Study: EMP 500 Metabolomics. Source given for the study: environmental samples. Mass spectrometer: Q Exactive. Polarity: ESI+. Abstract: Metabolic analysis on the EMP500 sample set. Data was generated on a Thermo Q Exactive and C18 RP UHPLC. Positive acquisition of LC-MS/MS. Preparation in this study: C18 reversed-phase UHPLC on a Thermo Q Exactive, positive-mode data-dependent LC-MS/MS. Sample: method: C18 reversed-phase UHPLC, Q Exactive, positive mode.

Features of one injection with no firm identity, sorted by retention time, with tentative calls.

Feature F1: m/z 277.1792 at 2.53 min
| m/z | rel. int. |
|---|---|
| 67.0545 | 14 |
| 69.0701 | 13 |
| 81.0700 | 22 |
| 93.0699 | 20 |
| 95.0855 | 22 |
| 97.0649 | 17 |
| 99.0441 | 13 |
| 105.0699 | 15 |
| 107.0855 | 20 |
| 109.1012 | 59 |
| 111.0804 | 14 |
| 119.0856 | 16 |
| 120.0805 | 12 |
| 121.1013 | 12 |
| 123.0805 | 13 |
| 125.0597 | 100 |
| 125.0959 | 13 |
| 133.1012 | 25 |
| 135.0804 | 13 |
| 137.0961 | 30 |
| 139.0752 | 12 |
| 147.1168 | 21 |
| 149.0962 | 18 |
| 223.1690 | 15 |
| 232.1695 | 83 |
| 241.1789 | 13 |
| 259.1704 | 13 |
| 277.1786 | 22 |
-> By mass alone: 149.0962 C10H13O+, 147.1168 C11H15+, 137.0961 C9H13O+, 135.0804 C9H11O+, 133.1012 C10H13+, 125.0959 C8H13O+, 125.0597 C7H9O2+, 123.0805 C8H11O+, 121.1013 C9H13+, 119.0856 C9H11+, 111.0804 C7H11O+, 109.1012 C8H13+, 107.0855 C8H11+, 105.0699 C8H9+, 99.0441 C5H7O2+, 97.0649 C6H9O+, 95.0855 C7H11+, 93.0699 C7H9+, 81.0700 C6H9+, 69.0701 C5H9+, 67.0545 C5H7+.

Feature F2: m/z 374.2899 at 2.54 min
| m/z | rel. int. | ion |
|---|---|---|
| 71.0494 | 21 | C4H7O+ |
| 93.0698 | 21 | C7H9+ |
| 95.0856 | 27 | C7H11+ |
| 99.0440 | 70 | C5H7O2+ |
| 107.0855 | 38 | C8H11+ |
| 109.0648 | 27 | C7H9O+ |
| 109.1012 | 31 | C8H13+ |
| 119.0854 | 22 | C9H11+ |
| 123.0804 | 44 | C8H11O+ |
| 125.0960 | 41 | C8H13O+ |
| 127.0753 | 36 | C7H11O2+ |
| 133.1012 | 26 | C10H13+ |
| 135.0804 | 24 | C9H11O+ |
| 135.1168 | 24 | C10H15+ |
| 143.1067 | 25 | C8H15O2+ |
| 147.1168 | 28 | C11H15+ |
| 149.0961 | 30 | C10H13O+ |
| 153.0909 | 50 | C9H13O2+ |
| 155.1066 | 29 | C9H15O2+ |
| 165.1274 | 21 | C11H17O+ |
| 175.1481 | 29 | C13H19+ loss of C7H21NO5 |
| 183.1018 | 23 | C10H15O3+ loss of C10H25NO2 |
| 193.1222 | 25 | C12H17O2+ loss of C8H23NO3 |
| 193.1586 | 41 | C13H21O+ loss of C7H19NO4 |
| 211.1328 | 100 |  |
| 257.1898 | 29 | C18H25O+ loss of C2H15NO4 |
| 275.2000 | 89 | C18H27O2+ loss of C2H13NO3 |
| 293.2098 | 57 |  |
-> Best ion formula, uncertain: C20H40NO5+. This scan alone may not settle the call.

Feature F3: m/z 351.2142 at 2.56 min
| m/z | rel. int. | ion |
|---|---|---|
| 81.0699 | 1 |  |
| 85.0649 | 2 |  |
| 93.0699 | 2 |  |
| 95.0855 | 2 |  |
| 97.0649 | 1 |  |
| 99.0441 | 3 | C5H7O2+ |
| 107.0855 | 2 |  |
| 109.0647 | 4 | C7H9O+ |
| 111.0803 | 2 |  |
| 119.0854 | 1 |  |
| 121.1011 | 1 |  |
| 123.0804 | 2 |  |
| 125.0960 | 2 | C8H13O+ |
| 127.0753 | 2 |  |
| 135.0803 | 2 |  |
| 147.1164 | 1 |  |
| 149.0961 | 2 |  |
| 153.0909 | 2 |  |
| 165.0908 | 1 |  |
| 167.1066 | 2 |  |
| 235.0940 | 54 | C11H16NaO4+ loss of C7H16O |
| 236.0974 | 3 |  |
| 277.1042 | 5 |  |
| 293.1359 | 13 | C14H22NaO5+ loss of C4H10 |
| 293.1712 | 2 | C15H26NaO4+ loss of C3H6O |
| 315.1934 | 1 |  |
| 333.2042 | 4 | C18H30NaO4+ loss of H2O |
| 351.2145 | 100 | C18H32NaO5+ (precursor) |
-> Best ion formula, uncertain: C18H32NaO5+.

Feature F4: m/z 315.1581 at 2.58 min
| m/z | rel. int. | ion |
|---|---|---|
| 81.0699 | 4 | C6H9+ |
| 99.0441 | 3 |  |
| 107.0491 | 10 | C7H7O+ |
| 109.0648 | 4 | C7H9O+ |
| 111.0805 | 5 | C7H11O+ |
| 117.0698 | 4 |  |
| 123.0440 | 6 | C7H7O2+ loss of C12H16O2 |
| 125.0961 | 3 |  |
| 131.0491 | 11 | C9H7O+ loss of C10H16O3 |
| 132.0571 | 4 |  |
| 133.0647 | 8 | C9H9O+ loss of C10H14O3 |
| 135.0803 | 3 |  |
| 143.1066 | 3 |  |
| 145.0649 | 2 |  |
| 149.0597 | 6 | C9H9O2+ loss of C10H14O2 |
| 161.0961 | 6 | C11H13O+ loss of C8H10O3 |
| 199.0753 | 10 | C13H11O2+ loss of C6H12O2 |
| 211.0753 | 70 | C14H11O2+ loss of C5H12O2 |
| 212.0788 | 5 |  |
| 213.0910 | 3 |  |
| 223.0757 | 5 |  |
| 225.0910 | 32 | C15H13O2+ loss of C4H10O2 |
| 237.0909 | 26 | C16H13O2+ loss of C3H10O2 |
| 241.0859 | 8 | C15H13O3+ loss of C4H10O |
| 253.1220 | 3 |  |
| 279.1374 | 100 | C19H19O2+ loss of 2 H2O |
| 280.1406 | 10 |  |
| 297.1475 | 5 | C19H21O3+ loss of H2O |
-> Likely formula C19H22O4 ([M+H]+, ion C19H23O4+).
Candidates for C19H22O4 [M+H]+, with the chance of each: Oc1ccc2cc1Oc1ccc(cc1)CCC(O)CC(O)CC2 (0.24) | Oc1ccc2cc1Oc1ccc(cc1)CCCCC(O)C(O)C2 (in silico) (0.05) | other (0.71)

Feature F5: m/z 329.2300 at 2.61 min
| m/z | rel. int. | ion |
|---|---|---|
| 71.0494 | 54 | C4H7O+ |
| 81.0700 | 26 | C6H9+ |
| 85.0648 | 34 | C5H9O+ |
| 89.0597 | 34 | C4H9O2+ |
| 93.0698 | 31 | C7H9+ |
| 95.0855 | 32 | C7H11+ |
| 99.0440 | 74 | C5H7O2+ |
| 99.0804 | 31 | C6H11O+ |
| 105.0699 | 30 | C8H9+ |
| 107.0854 | 50 | C8H11+ |
| 109.1011 | 25 | C8H13+ |
| 119.0855 | 26 | C9H11+ |
| 121.1011 | 27 | C9H13+ |
| 123.0804 | 81 | C8H11O+ |
| 125.0960 | 46 | C8H13O+ |
| 127.1117 | 100 | C8H15O+ |
| 133.1010 | 25 | C10H13+ loss of C6H21NaO5 |
| 147.1167 | 31 | C11H15+ loss of C5H19NaO5 |
| 149.0962 | 40 | C10H13O+ loss of C6H21NaO4 |
| 155.1066 | 91 | C9H15O2+ loss of C7H19NaO3 |
| 165.1275 | 43 | C11H17O+ loss of C5H17NaO4 |
| 175.1482 | 24 | C13H19+ loss of C3H15NaO5 |
| 189.1274 | 82 |  |
| 193.1587 | 53 | C13H21O+ loss of C3H13NaO4 |
| 211.1692 | 57 | C13H23O2+ loss of C3H11NaO3 |
| 257.1900 | 32 |  |
| 275.1998 | 65 |  |
| 293.2107 | 50 |  |
-> Best ion formula, uncertain: C16H34NaO5+. Another ion of the same compound would help confirm this.

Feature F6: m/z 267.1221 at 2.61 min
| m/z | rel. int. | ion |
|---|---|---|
| 73.0286 | 52 | C3H5O2+ loss of C11H14O3 |
| 89.0597 | 49 | C4H9O2+ loss of C10H10O3 |
| 93.0699 | 27 | C7H9+ loss of C7H10O5 |
| 95.0855 | 28 | C7H11+ loss of C7H8O5 |
| 99.0440 | 39 | C5H7O2+ loss of C9H12O3 |
| 105.0699 | 25 | C8H9+ loss of C6H10O5 |
| 107.0855 | 25 | C8H11+ loss of C6H8O5 |
| 109.0648 | 30 | C7H9O+ loss of C7H10O4 |
| 119.0855 | 28 | C9H11+ loss of C5H8O5 |
| 121.1011 | 30 | C9H13+ loss of C5H6O5 |
| 123.0804 | 26 | C8H11O+ loss of C6H8O4 |
| 127.1117 | 23 | C8H15O+ loss of C6H4O4 |
| 133.0859 | 23 | C6H13O3+ loss of C8H6O2 |
| 135.0804 | 22 | C9H11O+ loss of C5H8O4 |
| 145.1012 | 21 | C11H13+ loss of C3H6O5 |
| 151.0753 | 100 | C9H11O2+ loss of C5H8O3 |
| 152.0832 | 91 | C9H12O2+• |
| 163.0754 | 28 | C10H11O2+ loss of C4H8O3 |
| 165.0910 | 20 | C10H13O2+ loss of C4H6O3 |
| 166.0624 | 79 | C9H10O3+• |
| 178.0988 | 38 | C11H14O2+• |
| 179.1066 | 44 | C11H15O2+ loss of C3H4O3 |
| 189.1273 | 26 | C13H17O+ loss of CH2O4 |
| 191.1066 | 35 | C12H15O2+ loss of C2H4O3 |
| 209.1173 | 23 | C12H17O3+ loss of C2H2O2 |
| 210.0887 | 41 | C11H14O4+• |
| 231.1382 | 23 |  |
| 249.1482 | 33 |  |
-> Best ion formula, uncertain: C14H19O5+.

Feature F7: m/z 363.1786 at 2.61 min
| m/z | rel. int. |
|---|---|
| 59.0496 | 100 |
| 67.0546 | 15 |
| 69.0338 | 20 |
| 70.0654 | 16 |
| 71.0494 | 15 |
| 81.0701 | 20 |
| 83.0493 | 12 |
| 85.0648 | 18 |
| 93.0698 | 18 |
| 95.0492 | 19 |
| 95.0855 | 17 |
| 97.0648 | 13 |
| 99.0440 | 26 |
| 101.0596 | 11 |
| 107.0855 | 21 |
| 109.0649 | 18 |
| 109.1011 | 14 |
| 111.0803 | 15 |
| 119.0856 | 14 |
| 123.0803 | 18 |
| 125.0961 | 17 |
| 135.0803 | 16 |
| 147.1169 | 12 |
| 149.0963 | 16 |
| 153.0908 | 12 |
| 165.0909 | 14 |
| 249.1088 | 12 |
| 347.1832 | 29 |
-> By mass alone: 149.0963 C10H13O+, 147.1169 C11H15+, 135.0803 C9H11O+, 125.0961 C8H13O+, 123.0803 C8H11O+, 119.0856 C9H11+, 111.0803 C7H11O+, 109.1011 C8H13+, 109.0649 C7H9O+, 107.0855 C8H11+, 101.0596 C5H9O2+, 99.0440 C5H7O2+, 97.0648 C6H9O+, 95.0855 C7H11+, 95.0492 C6H7O+, 93.0698 C7H9+, 85.0648 C5H9O+, 83.0493 C5H7O+, 81.0701 C6H9+, 71.0494 C4H7O+, 70.0654 C4H8N+, 69.0338 C4H5O+, 67.0546 C5H7+, 59.0496 C3H7O+. Possible markers: 70.0654 (proline immonium).

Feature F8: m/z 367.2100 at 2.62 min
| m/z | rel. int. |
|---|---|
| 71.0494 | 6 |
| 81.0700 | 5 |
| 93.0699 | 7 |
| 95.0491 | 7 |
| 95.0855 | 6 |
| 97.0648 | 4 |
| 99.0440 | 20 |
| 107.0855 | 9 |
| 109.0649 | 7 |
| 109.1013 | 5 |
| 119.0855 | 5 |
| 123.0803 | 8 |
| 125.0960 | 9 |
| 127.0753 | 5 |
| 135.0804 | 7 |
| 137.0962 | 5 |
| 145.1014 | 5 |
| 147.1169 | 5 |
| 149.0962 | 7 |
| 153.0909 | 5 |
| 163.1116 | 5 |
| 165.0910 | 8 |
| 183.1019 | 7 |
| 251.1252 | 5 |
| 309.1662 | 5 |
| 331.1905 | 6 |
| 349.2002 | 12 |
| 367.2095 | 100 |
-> Precursor loses H2O to 349.2002. By mass alone: 163.1116 C11H15O+, 149.0962 C10H13O+, 147.1169 C11H15+, 145.1014 C11H13+, 137.0962 C9H13O+, 135.0804 C9H11O+, 127.0753 C7H11O2+, 125.0960 C8H13O+, 123.0803 C8H11O+, 119.0855 C9H11+, 109.1013 C8H13+, 109.0649 C7H9O+, 107.0855 C8H11+, 99.0440 C5H7O2+, 97.0648 C6H9O+, 95.0855 C7H11+, 95.0491 C6H7O+, 93.0699 C7H9+, 81.0700 C6H9+, 71.0494 C4H7O+.

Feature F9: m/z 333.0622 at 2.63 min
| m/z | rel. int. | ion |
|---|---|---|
| 71.0494 | 4 | C4H7O+ |
| 81.0700 | 4 | C6H9+ |
| 85.0649 | 4 | C5H9O+ |
| 86.0965 | 13 |  |
| 93.0699 | 4 | C7H9+ |
| 95.0491 | 6 | C6H7O+ |
| 95.0855 | 5 | C7H11+ |
| 97.0646 | 4 | C6H9O+ |
| 99.0440 | 7 | C5H7O2+ |
| 107.0856 | 5 | C8H11+ |
| 109.0647 | 9 | C7H9O+ |
| 111.0803 | 5 | C7H11O+ |
| 119.0855 | 4 | C9H11+ |
| 123.0803 | 5 | C8H11O+ |
| 125.0959 | 6 | C8H13O+ |
| 127.0753 | 4 | C7H11O2+ |
| 133.1011 | 3 | C10H13+ loss of C2HN4NaO4S |
| 135.0804 | 4 | C9H11O+ loss of C3H3N4NaO3S |
| 137.0597 | 15 | C8H9O2+ loss of C4H5N4NaO2S |
| 145.1013 | 4 |  |
| 149.0597 | 5 | C9H9O2+ loss of C3H5N4NaO2S |
| 149.0959 | 5 | C10H13O+ loss of C2HN4NaO3S |
| 163.1118 | 3 |  |
| 167.0703 | 17 | C9H11O3+ loss of C3H3N4NaOS |
| 175.1114 | 4 |  |
| 279.1950 | 3 |  |
| 311.1165 | 3 |  |
| 333.0624 | 100 | C12H14N4NaO4S+ (precursor) |
-> [M+Na]+ of C12H14N4O4S; a weak lead is Sulfadimethoxine, COc1cc(NS(=O)(=O)c2ccc(N)cc2)nc(OC)n1 or something close to it. Another ion of the same compound would help confirm this.

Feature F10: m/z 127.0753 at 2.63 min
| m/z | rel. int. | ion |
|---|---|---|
| 53.0390 | 1 |  |
| 55.0183 | 1 |  |
| 55.0547 | 4 |  |
| 67.0545 | 3 |  |
| 69.0338 | 4 | C4H5O+ loss of C3H6O |
| 69.0702 | 2 |  |
| 71.0494 | 3 |  |
| 79.0544 | 2 |  |
| 81.0336 | 29 | C5H5O+ loss of C2H6O |
| 81.0700 | 10 | C6H9+ loss of CH2O2 |
| 82.0368 | 1 |  |
| 83.0492 | 100 | C5H7O+ loss of C2H4O |
| 84.0525 | 4 |  |
| 84.9597 | 4 |  |
| 85.0648 | 3 |  |
| 97.0284 | 1 |  |
| 99.0440 | 3 |  |
| 99.0804 | 4 | C6H11O+ loss of CO |
| 109.0284 | 78 |  |
| 109.0647 | 4 |  |
| 109.1011 | 6 |  |
| 110.0317 | 4 |  |
| 127.0753 | 9 | C7H11O2+ (precursor) |
-> Tentatively 2-(Ethoxymethyl)furan, CCOCc1ccco1 (C7H10O2, [M+H]+).
Candidates for C7H10O2 [M+H]+, with the chance of each: 2-(Ethoxymethyl)furan, CCOCc1ccco1 (0.60) | 2-(3,4-dihydro-2H-pyran-4-yl)acetaldehyde, O=CCC1C=COCC1 (0.04) | other (0.36)

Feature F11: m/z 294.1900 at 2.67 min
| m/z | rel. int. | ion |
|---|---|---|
| 55.0547 | 9 | C4H7+ |
| 67.0546 | 8 | C5H7+ |
| 69.0338 | 10 | C4H5O+ |
| 81.0700 | 12 | C6H9+ |
| 83.0856 | 12 | C6H11+ |
| 93.0699 | 15 | C7H9+ |
| 95.0855 | 12 | C7H11+ loss of C6H17NO6 |
| 97.1012 | 44 | C7H13+ loss of C6H15NO6 |
| 99.0440 | 14 | C5H7O2+ loss of C8H21NO4 |
| 107.0855 | 30 | C8H11+ loss of C5H17NO6 |
| 109.1011 | 9 | C8H13+ loss of C5H15NO6 |
| 111.0803 | 11 | C7H11O+ loss of C6H17NO5 |
| 119.0854 | 10 | C9H11+ loss of C4H17NO6 |
| 123.0803 | 9 | C8H11O+ loss of C5H17NO5 |
| 125.0961 | 100 | C8H13O+ loss of C5H15NO5 |
| 127.1117 | 10 | C8H15O+ loss of C5H13NO5 |
| 133.1011 | 8 | C10H13+ loss of C3H15NO6 |
| 135.0804 | 25 | C9H11O+ loss of C4H17NO5 |
| 149.0961 | 12 | C10H13O+ loss of C3H15NO5 |
| 151.1118 | 11 | C10H15O+ loss of C3H13NO5 |
| 153.0911 | 24 | C9H13O2+ loss of C4H15NO4 |
| 167.1067 | 15 | C10H15O2+ loss of C3H13NO4 |
| 171.1013 | 9 |  |
| 189.1122 | 31 | C9H17O4+ loss of C4H11NO2 |
| 195.1016 | 13 | C11H15O3+ loss of C2H13NO3 |
| 203.1276 | 66 | C10H19O4+ loss of C3H9NO2 |
| 227.1278 | 19 | C12H19O4+ loss of CH9NO2 |
| 259.1535 | 91 | C13H23O5+ loss of H2O + NH3 |
-> Likely the lipid MG 10:1;O2 (C13H24O6, [M+NH4]+).

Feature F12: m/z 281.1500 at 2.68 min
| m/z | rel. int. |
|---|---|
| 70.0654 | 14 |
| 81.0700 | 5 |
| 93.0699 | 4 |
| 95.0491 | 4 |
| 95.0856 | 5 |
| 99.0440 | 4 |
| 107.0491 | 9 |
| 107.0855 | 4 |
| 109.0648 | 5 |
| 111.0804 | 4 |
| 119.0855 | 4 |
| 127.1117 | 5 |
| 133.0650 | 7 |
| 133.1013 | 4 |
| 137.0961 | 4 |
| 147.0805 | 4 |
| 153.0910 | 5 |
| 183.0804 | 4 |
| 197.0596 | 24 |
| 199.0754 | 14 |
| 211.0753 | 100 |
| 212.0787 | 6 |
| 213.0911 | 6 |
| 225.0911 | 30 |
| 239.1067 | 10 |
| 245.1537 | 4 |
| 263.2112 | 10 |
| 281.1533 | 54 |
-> By mass alone: 127.1117 C8H15O+, 107.0491 C7H7O+, 70.0654 C4H8N+.

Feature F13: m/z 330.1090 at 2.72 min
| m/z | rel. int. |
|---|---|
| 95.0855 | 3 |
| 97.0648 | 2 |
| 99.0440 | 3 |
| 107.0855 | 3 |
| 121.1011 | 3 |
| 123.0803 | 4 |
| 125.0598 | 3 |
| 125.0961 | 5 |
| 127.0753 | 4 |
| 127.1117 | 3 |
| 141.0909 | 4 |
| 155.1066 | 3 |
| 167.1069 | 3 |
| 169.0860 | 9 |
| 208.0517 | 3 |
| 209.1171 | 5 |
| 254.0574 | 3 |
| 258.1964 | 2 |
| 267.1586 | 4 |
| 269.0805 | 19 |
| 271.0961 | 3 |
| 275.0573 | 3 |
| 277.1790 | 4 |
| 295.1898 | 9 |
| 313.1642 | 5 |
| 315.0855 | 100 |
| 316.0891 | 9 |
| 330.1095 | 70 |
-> Likely metal adduct ion.

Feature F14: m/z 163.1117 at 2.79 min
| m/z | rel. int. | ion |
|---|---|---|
| 55.0183 | 14 | C3H3O+ loss of C8H12 |
| 57.0339 | 16 | C3H5O+ loss of C8H10 |
| 67.0545 | 12 | C5H7+ loss of C6H8O |
| 69.0338 | 27 | C4H5O+ loss of C7H10 |
| 79.0544 | 31 | C6H7+ loss of C5H8O |
| 81.0700 | 17 | C6H9+ loss of C5H6O |
| 85.0284 | 15 |  |
| 91.0542 | 15 | C7H7+ loss of C4H8O |
| 93.0698 | 48 | C7H9+ loss of C4H6O |
| 95.0491 | 12 | C6H7O+ loss of C5H8 |
| 99.0441 | 18 |  |
| 103.0541 | 33 | C8H7+ loss of C3H8O |
| 105.0335 | 38 | C7H5O+ loss of C4H10 |
| 105.0698 | 22 | C8H9+ loss of C3H6O |
| 107.0491 | 28 | C7H7O+ loss of C4H8 |
| 107.0854 | 44 | C8H11+ loss of C3H4O |
| 116.9662 | 14 |  |
| 117.0546 | 22 |  |
| 117.0697 | 28 | C9H9+ loss of C2H6O |
| 119.0855 | 19 | C9H11+ loss of C2H4O |
| 121.0648 | 17 | C8H9O+ loss of C3H6 |
| 121.1010 | 21 | C9H13+ loss of C2H2O |
| 131.0491 | 91 |  |
| 135.0802 | 17 | C9H11O+ loss of C2H4 |
| 135.1167 | 31 | C10H15+ loss of CO |
| 139.9821 | 28 |  |
| 145.1011 | 49 | C11H13+ loss of H2O |
| 163.1116 | 100 | C11H15O+ (precursor) |
-> Ion formula C11H15O+; adduct and structure open.
Candidates for C11H16O2 [M+H-H2O]+, with the chance of each: Dihydroactinidiolide, CC1(C)CCCC2(C)OC(=O)C=C12 (0.04) | 3-hydroxy-3,7-dimethyl-2,3a,4,7a-tetrahydro-1H-inden-5-one, CC1=CC(=O)CC2C1CCC2(C)O (0.04) | CCC(O)C=CC=CC=CC(C)=O (in silico) (0.03) | other (0.89)

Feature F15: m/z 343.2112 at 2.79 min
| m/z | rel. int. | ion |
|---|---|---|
| 59.0495 | 25 | C3H7O+ |
| 71.0493 | 100 | C4H7O+ |
| 81.0699 | 28 | C6H9+ |
| 83.0492 | 23 | C5H7O+ |
| 89.0596 | 26 | C4H9O2+ |
| 93.0698 | 26 | C7H9+ |
| 95.0855 | 36 | C7H11+ |
| 97.0648 | 25 | C6H9O+ |
| 99.0440 | 57 | C5H7O2+ |
| 107.0854 | 35 | C8H11+ |
| 109.0648 | 30 | C7H9O+ |
| 109.1011 | 32 | C8H13+ |
| 123.0803 | 56 | C8H11O+ |
| 125.0960 | 50 | C8H13O+ |
| 127.1116 | 51 | C8H15O+ |
| 133.1010 | 25 | C10H13+ |
| 135.0803 | 23 | C9H11O+ |
| 151.1117 | 29 | C10H15O+ loss of C8H16O5 |
| 153.0908 | 23 | C9H13O2+ loss of C9H18O4 |
| 155.1066 | 33 | C9H15O2+ loss of C9H16O4 |
| 181.0494 | 37 | C9H9O4+ loss of C9H22O2 |
| 184.1694 | 63 |  |
| 191.1429 | 26 | C13H19O+ loss of C5H12O5 |
| 209.1534 | 82 | C13H21O2+ loss of C5H10O4 |
| 227.1639 | 35 | C13H23O3+ loss of C5H8O3 |
| 267.1584 | 29 | C15H23O4+ loss of C3H8O2 |
| 291.1949 | 26 |  |
| 309.2054 | 26 |  |
-> Likely formula C18H30O6 ([M+H]+, ion C18H31O6+). This scan alone may not settle the call.
